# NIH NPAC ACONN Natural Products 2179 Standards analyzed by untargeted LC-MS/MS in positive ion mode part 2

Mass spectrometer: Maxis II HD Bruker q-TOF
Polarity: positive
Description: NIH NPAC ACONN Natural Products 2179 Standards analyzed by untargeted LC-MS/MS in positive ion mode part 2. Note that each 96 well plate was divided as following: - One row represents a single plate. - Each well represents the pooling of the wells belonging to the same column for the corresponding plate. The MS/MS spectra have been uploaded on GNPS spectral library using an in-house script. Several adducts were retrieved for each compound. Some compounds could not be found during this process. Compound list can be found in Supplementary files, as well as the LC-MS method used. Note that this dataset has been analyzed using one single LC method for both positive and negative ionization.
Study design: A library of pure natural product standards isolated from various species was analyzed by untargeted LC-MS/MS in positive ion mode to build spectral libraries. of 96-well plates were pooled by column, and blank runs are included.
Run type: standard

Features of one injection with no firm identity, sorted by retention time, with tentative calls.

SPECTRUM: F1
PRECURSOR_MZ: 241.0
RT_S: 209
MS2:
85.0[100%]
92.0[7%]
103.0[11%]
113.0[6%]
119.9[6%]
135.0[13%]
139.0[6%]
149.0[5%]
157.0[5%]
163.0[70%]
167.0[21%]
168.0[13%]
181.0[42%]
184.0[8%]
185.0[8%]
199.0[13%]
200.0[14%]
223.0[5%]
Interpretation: Likely inorganic or metal-containing ion. (p = 0.80)

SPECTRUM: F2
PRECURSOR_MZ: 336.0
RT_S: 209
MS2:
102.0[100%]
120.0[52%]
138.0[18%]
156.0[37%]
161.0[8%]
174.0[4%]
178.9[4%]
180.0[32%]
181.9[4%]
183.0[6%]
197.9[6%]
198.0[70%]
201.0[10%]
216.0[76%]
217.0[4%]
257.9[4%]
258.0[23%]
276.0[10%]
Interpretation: Likely inorganic or metal-containing ion. (p = 0.80)

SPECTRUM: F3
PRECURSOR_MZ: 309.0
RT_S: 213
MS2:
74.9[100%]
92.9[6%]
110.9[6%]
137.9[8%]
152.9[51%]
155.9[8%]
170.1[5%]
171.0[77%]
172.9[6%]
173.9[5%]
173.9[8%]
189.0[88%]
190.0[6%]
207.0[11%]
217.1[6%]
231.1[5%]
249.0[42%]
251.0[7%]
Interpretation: Likely inorganic or metal-containing ion. (p = 0.80)
